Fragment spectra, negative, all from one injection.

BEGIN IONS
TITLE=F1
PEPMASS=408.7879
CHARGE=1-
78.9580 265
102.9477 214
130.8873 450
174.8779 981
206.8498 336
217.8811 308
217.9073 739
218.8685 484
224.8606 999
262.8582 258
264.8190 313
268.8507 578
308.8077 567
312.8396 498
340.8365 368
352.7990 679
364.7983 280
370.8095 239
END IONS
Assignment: Reads as inorganic or metal-containing ion. RT 0.8 min. CE 40.

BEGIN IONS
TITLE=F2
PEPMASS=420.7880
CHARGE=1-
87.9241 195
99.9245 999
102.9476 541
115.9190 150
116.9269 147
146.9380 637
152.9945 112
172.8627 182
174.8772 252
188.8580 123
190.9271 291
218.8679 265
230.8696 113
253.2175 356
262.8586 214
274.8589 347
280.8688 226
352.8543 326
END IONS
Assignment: Reads as inorganic or metal-containing ion. The spectrum may be mixed. RT 0.8 min. CE 40.

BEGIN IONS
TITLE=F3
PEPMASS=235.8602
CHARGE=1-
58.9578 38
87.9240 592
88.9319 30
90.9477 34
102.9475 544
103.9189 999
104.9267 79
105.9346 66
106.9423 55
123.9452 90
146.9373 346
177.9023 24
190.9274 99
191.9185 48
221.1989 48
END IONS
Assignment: Reads as inorganic or metal-containing ion. The spectrum may be mixed. RT 0.8 min. CE 40.

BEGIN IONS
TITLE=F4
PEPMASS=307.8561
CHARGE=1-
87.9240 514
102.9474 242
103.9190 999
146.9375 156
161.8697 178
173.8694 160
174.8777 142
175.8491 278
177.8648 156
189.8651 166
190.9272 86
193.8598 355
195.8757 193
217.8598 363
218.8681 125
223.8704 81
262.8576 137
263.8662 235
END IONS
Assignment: Reads as inorganic or metal-containing ion. RT 0.8 min. CE 40.

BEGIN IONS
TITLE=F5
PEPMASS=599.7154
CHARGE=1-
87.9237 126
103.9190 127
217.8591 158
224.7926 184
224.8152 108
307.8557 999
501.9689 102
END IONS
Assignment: Reads as inorganic or metal-containing ion. RT 0.8 min. CE 40.

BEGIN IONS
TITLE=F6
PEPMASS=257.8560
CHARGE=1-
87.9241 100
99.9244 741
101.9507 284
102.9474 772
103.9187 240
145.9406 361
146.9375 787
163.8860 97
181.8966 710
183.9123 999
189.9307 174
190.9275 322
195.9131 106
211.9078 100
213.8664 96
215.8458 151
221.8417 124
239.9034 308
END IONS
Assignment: Reads as inorganic or metal-containing ion. The spectrum may be mixed. RT 0.8 min. CE 40.

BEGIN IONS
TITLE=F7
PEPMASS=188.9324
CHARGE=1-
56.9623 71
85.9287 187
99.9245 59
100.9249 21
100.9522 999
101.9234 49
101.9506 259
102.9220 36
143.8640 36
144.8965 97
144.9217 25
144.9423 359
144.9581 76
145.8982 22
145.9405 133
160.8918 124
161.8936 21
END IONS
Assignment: Reads as inorganic or metal-containing ion. RT 0.8 min. CE 40.

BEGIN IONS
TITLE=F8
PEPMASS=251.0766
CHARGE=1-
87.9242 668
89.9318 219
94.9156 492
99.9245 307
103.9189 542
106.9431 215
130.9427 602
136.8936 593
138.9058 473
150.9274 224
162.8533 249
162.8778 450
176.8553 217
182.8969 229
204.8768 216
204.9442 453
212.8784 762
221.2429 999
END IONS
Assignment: Reads as inorganic or metal-containing ion. The spectrum may be mixed. RT 0.8 min. CE 40.

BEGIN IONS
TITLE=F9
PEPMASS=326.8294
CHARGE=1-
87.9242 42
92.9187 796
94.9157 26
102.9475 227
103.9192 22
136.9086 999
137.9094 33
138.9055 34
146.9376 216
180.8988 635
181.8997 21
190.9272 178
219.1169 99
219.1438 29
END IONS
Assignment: Reads as inorganic or metal-containing ion. RT 0.8 min. CE 40.

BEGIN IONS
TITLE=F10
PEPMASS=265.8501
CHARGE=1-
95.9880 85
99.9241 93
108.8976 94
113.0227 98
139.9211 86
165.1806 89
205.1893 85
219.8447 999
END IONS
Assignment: Reads as inorganic or metal-containing ion. RT 0.8 min. CE 40.

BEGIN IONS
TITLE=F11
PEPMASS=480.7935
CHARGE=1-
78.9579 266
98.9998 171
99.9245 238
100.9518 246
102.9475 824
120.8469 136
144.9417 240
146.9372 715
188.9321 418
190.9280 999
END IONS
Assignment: Reads as inorganic or metal-containing ion. The spectrum may be mixed. RT 0.8 min. CE 40.

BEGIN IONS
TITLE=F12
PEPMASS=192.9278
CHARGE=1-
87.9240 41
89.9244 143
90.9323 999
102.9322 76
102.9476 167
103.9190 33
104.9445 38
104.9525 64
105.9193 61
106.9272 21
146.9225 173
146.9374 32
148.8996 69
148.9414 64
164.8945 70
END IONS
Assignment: Reads as inorganic or metal-containing ion. RT 0.8 min. CE 40.

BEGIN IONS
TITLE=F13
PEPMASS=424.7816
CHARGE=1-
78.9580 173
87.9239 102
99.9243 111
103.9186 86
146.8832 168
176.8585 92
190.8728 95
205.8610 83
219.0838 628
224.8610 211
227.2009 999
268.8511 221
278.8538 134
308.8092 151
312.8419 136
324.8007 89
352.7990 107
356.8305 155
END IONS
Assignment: Reads as inorganic or metal-containing ion. The spectrum may be mixed. RT 0.8 min. CE 40.

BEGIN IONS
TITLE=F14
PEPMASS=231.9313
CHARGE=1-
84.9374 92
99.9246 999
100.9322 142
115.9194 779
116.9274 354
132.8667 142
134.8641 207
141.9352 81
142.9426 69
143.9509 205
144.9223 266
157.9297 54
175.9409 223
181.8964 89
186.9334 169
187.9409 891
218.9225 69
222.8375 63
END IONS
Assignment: Reads as inorganic or metal-containing ion. RT 0.8 min. CE 40.

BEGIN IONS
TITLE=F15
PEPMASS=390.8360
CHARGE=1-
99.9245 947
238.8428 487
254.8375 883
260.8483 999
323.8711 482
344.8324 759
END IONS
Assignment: Reads as inorganic or metal-containing ion. RT 0.8 min. CE 40.

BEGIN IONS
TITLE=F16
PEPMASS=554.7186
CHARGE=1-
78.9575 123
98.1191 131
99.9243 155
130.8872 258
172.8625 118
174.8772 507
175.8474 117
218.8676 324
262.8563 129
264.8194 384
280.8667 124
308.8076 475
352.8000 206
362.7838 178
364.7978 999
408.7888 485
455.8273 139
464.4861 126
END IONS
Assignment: Reads as inorganic or metal-containing ion. RT 0.8 min. CE 40.

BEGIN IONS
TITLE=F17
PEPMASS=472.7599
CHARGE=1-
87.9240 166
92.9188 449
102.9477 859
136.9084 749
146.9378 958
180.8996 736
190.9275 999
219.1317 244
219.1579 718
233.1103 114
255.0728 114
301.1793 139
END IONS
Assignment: Reads as inorganic or metal-containing ion. The spectrum may be mixed. RT 0.8 min. CE 40.

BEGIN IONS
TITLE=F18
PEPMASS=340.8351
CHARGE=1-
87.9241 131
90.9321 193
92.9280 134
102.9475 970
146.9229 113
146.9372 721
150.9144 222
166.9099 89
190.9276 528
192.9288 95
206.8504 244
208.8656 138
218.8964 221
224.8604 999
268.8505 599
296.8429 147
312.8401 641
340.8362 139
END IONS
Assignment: Reads as inorganic or metal-containing ion. The spectrum may be mixed. RT 0.8 min. CE 40.

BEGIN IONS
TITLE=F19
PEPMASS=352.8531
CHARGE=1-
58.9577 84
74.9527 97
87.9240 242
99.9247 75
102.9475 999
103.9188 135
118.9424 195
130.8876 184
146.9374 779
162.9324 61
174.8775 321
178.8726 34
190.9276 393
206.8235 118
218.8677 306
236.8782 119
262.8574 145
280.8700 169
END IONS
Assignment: Reads as inorganic or metal-containing ion. RT 0.8 min. CE 40.

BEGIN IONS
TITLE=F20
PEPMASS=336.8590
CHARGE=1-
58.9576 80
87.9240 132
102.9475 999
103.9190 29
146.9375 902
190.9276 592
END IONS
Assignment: Reads as inorganic or metal-containing ion. RT 0.8 min. CE 40.

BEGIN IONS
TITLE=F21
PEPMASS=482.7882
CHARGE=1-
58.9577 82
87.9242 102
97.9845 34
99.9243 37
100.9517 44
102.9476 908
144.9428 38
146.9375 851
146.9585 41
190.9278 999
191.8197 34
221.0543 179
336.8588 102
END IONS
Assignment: Reads as inorganic or metal-containing ion. RT 0.8 min. CE 40.

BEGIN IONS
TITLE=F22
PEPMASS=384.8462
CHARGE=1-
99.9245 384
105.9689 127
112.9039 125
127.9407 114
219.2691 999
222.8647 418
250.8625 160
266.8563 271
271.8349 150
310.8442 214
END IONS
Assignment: Reads as inorganic or metal-containing ion. RT 0.8 min. CE 40.

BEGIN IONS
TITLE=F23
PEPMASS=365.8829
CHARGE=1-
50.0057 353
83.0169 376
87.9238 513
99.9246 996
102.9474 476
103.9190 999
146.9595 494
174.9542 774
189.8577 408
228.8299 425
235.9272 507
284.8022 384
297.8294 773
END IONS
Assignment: Reads as inorganic or metal-containing ion. The spectrum may be mixed. RT 0.8 min. CE 40.

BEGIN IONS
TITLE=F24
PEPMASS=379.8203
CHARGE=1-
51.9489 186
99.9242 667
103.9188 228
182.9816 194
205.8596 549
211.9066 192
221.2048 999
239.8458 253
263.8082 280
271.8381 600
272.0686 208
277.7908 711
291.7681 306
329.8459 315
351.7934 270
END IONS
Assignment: Reads as inorganic or metal-containing ion. The spectrum may be mixed. RT 0.8 min. CE 40.

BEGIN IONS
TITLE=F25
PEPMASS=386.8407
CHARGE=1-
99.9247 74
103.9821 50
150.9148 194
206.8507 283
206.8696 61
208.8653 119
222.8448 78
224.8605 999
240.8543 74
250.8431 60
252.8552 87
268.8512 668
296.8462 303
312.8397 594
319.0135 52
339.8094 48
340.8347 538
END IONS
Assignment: Reads as inorganic or metal-containing ion. RT 0.8 min. CE 40.

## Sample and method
Organism: Edwardsiella tarda
Acquired on: Agilent 6470A
Sample: strain: ATCC 15947; medium: M9 minimal medium; material: Bacterial cells; treatment: control (no arginine); time: 5 h; chromatography: Normal phase; Agilent ZORBAX Eclipse Plus C18 (100 x 2.1 mm, 3.5 µm)
Study: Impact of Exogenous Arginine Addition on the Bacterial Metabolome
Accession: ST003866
